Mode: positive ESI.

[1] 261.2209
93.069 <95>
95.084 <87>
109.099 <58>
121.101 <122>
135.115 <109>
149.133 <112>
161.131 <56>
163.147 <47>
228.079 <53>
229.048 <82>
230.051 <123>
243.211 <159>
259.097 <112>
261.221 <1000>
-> Ion formula C18H29O+; adduct and structure open. A better scan would help confirm this. RT 408 s.

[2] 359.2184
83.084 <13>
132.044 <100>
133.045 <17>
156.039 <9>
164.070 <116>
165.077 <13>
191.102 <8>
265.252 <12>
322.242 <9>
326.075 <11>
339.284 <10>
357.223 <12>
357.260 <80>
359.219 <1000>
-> Tentative composition C20H32NaO4+. A better scan would help confirm this. RT 424 s.

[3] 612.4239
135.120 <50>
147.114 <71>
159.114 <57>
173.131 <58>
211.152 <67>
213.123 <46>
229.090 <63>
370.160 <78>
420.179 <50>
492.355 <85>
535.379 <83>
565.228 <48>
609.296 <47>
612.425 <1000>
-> Tentative composition C37H58NO6+. RT 434 s.

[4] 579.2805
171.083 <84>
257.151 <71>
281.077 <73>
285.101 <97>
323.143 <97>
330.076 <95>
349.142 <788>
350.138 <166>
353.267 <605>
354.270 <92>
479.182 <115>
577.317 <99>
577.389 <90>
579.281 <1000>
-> Tentative composition C25H48NaO11S+. A better scan would help confirm this. RT 436 s.

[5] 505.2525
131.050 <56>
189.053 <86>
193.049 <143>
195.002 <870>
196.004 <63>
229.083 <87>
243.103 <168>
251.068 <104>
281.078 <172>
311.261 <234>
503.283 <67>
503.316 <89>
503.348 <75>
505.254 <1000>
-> Likely the lipid LPG 16:1 (C22H43O9P, [M+Na]+). RT 426 s.
Fragment ions: 193.049 C10H9O4+; 195.002 C3H9NaO6P+; 281.078 C10H18O7P+; 505.254 C22H43NaO9P+ precursor

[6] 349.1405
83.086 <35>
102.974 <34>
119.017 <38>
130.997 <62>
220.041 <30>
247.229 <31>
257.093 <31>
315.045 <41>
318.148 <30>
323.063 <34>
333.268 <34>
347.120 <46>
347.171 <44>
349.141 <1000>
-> Tentative composition C20H22NaO4+. A better scan would help confirm this. RT 424 s.

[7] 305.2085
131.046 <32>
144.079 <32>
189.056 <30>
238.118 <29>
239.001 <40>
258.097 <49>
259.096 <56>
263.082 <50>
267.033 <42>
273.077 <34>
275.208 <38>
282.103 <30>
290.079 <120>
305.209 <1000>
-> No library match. No confident formula. RT 423 s.

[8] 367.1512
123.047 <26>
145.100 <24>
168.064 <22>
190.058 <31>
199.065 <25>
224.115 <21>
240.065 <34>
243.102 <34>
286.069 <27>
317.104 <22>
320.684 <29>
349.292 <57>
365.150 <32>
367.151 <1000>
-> Tentative composition C20H24NaO5+. A better scan would help confirm this. RT 430 s.

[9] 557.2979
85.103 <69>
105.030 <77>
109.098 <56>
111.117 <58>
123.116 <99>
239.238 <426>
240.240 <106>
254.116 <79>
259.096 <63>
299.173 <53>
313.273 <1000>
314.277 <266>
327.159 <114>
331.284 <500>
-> Tentatively the lipid SQMG 16:0 (C25H48O11S, [M+H]+). A better scan would help confirm this. RT 428 s.
Fragment ions: 111.117 C8H15+; 123.116 C9H15+; 259.096 C15H15O4+; 313.273 C19H37O3+; 331.284 C19H39O4+

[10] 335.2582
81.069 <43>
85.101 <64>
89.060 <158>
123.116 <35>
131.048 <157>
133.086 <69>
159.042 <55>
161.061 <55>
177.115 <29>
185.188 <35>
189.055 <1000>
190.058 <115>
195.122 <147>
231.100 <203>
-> Tentative composition C21H35O3+. A better scan would help confirm this. Much of the strong signal is not assigned to this ion. RT 417 s.

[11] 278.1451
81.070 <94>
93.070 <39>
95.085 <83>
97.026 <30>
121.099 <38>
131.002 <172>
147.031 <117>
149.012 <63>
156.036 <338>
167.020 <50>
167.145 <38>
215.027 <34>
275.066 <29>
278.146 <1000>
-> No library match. No confident formula. Fragments with one fitting formula: 95.085 C7H11+. RT 437 s.

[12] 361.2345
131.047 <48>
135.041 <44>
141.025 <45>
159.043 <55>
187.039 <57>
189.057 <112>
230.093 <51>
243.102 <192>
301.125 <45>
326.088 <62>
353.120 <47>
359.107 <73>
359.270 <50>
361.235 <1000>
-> Tentative composition C20H34NaO4+. A better scan would help confirm this. RT 428 s.

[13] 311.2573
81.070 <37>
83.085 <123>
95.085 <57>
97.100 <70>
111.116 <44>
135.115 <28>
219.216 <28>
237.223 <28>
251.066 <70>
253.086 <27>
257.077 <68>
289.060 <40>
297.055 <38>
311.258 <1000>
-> Ion formula C19H35O3+; adduct and structure open. May be an in-source fragment. RT 425 s.

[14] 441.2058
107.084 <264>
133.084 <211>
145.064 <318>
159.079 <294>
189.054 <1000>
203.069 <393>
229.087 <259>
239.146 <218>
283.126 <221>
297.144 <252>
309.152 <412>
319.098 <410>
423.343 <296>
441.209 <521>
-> Reads as calcium adduct ion (CaC17H39NO7S+). RT 422 s.

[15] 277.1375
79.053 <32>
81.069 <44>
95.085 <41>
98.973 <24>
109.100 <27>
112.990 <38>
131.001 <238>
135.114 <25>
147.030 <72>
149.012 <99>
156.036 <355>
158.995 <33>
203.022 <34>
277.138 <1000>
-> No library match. No confident formula. Fragments with one fitting formula: 109.100 C8H13+, 95.085 C7H11+, 81.069 C6H9+. RT 407 s.

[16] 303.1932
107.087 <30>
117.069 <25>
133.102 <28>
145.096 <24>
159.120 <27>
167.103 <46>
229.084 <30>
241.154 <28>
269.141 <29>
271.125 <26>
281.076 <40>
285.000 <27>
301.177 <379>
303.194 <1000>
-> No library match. No confident formula. Fragments with one fitting formula: 117.069 C9H9+. RT 439 s.

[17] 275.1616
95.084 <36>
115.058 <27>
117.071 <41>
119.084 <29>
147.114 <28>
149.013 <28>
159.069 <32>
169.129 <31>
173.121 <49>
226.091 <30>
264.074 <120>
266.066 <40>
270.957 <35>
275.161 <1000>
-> Ion formula C15H24NaO3+; adduct and structure open. This ion alone may not settle the call. RT 420 s.

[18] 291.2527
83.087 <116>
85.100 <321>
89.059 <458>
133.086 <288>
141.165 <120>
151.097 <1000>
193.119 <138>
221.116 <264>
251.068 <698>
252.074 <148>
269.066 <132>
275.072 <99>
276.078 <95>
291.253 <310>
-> C16H35O4+; most likely C16H34O4 as [M+H]+. No structure assigned. RT 404 s.

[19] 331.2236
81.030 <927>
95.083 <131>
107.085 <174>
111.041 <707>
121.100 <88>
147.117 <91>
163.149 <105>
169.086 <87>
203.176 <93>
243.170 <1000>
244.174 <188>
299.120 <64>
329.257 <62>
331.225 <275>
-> Tentative composition C19H32NaO3+. RT 440 s.
Fragment ions: 81.030 C3H6NaO+; 107.085 C8H11+; 111.041 C4H8NaO2+; 121.100 C9H13+; 147.117 C11H15+; 169.086 C9H13O3+; 243.170 C15H24NaO+ loss of C4H8O2; 331.225 C19H32NaO3+ precursor
Structure candidates for C19H32O3 [M+Na]+, most likely first: 23% CC1=CC2C(CC1OC(=O)C(C)C)C(C)CCC2C(C)(C)O; 77% other

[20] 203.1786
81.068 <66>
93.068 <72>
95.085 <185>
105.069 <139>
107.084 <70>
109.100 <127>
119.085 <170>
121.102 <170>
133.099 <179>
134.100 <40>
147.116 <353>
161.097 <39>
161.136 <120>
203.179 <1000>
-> Ion formula C15H23+; adduct and structure open. A better scan would help confirm this. RT 440 s.
Fragment ions: 95.085 C7H11+; 105.069 C8H9+ loss of C7H14; 109.100 C8H13+ loss of C7H10; 119.085 C9H11+ loss of C6H12; 121.102 C9H13+ loss of C6H10; 147.116 C11H15+ loss of C4H8; 203.179 C15H23+ precursor
Structure candidates for C15H24O [M+H-H2O]+, most likely first: 20% b-Caryophyllene oxide, C=C1CCC2OC2(C)CCC2C1CC2(C)C; 6% C=C1CCC(C(C)C)=CC2C1CCC2(C)O; 74% other

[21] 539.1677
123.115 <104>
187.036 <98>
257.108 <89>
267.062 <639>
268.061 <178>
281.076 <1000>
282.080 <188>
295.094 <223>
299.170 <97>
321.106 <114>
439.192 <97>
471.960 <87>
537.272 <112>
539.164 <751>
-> Ion formula C30H28NaO8+; adduct and structure open. A better scan would help confirm this. RT 430 s.

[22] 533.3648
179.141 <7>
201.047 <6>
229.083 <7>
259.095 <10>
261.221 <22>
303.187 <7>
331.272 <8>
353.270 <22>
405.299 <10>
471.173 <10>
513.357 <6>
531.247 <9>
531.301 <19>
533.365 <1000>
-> Tentative composition C26H54NaO9+. This ion alone may not settle the call. RT 414 s.

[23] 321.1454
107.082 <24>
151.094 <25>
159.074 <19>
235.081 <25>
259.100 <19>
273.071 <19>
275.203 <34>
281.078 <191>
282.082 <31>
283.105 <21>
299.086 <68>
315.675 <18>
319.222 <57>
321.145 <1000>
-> Ion formula C19H22NaO3+; adduct and structure open. This ion alone may not settle the call. RT 432 s.

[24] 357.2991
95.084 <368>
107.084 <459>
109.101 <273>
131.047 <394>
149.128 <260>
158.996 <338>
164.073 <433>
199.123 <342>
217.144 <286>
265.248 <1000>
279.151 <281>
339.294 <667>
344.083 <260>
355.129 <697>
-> Tentative composition C21H41O4+. RT 427 s.

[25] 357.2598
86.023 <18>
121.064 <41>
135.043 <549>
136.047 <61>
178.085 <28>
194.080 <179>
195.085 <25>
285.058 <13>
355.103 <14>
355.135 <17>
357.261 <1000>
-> Ion formula C18H38NaO5+; adduct and structure open. This ion alone may not settle the call. RT 412 s.

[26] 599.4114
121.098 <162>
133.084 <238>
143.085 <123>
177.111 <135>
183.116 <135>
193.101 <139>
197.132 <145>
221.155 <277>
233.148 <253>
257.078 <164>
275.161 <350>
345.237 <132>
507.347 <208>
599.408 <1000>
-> Tentative composition C40H55O4+. A better scan would help confirm this. RT 418 s.

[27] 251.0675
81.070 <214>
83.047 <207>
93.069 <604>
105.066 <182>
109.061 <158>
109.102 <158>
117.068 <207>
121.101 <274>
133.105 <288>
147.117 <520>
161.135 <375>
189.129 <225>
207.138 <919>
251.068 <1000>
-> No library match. No confident formula. Fragments with one fitting formula: 105.066 C3H9N2O2+. RT 418 s.

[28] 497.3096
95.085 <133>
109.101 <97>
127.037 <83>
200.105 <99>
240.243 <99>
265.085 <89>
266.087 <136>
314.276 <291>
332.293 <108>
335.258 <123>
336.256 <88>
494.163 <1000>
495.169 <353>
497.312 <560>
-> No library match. No confident formula. Losses from the precursor: C6H10O5 to 335.258. Fragments with one fitting formula: 109.101 C8H13+, 95.085 C7H11+. RT 410 s.

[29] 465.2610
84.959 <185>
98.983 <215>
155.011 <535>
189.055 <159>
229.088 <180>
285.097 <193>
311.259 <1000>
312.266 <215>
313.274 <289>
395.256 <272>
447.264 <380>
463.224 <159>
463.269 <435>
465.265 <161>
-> Tentative composition C22H42O8P+. A better scan would help confirm this. RT 438 s.

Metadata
Source: Citrus sinensis
MS platform: maXis 4G
Preparation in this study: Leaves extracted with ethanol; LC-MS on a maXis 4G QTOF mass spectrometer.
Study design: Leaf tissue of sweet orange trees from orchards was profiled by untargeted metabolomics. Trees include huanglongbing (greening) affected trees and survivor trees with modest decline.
Material: leaf
Method: maXis 4G LC-MS
Extract: ethanol
Study: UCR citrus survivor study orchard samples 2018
